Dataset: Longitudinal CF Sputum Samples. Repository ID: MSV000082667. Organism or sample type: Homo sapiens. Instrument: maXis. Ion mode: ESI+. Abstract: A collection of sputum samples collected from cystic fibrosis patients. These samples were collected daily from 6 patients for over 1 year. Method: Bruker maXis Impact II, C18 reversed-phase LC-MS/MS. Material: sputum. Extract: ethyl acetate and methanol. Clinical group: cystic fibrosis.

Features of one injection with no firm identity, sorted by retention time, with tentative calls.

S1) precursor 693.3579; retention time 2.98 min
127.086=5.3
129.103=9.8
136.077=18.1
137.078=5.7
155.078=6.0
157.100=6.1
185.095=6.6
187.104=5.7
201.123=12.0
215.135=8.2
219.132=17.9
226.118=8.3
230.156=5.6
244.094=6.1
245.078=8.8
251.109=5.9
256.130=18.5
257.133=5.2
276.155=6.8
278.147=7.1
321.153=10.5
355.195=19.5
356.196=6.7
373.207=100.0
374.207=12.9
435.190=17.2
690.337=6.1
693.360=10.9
Small ions: 157.100 C12H13+, 127.086 C6H11N2O+.

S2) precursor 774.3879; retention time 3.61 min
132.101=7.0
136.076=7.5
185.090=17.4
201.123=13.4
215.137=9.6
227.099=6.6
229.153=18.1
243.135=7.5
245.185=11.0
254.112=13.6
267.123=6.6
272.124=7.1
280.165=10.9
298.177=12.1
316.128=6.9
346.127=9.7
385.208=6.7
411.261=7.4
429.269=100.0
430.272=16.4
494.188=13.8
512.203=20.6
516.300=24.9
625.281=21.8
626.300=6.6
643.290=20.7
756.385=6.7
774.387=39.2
Small ions: 136.076 C8H10NO+, 132.101 C6H14NO2+.

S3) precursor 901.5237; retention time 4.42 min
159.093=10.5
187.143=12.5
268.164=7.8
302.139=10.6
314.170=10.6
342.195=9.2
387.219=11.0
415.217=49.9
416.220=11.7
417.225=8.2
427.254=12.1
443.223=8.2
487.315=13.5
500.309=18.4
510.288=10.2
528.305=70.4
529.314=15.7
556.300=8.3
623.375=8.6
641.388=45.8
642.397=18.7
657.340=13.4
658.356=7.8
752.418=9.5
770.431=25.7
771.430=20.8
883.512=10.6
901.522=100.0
Precursor loses H2O to 883.512.
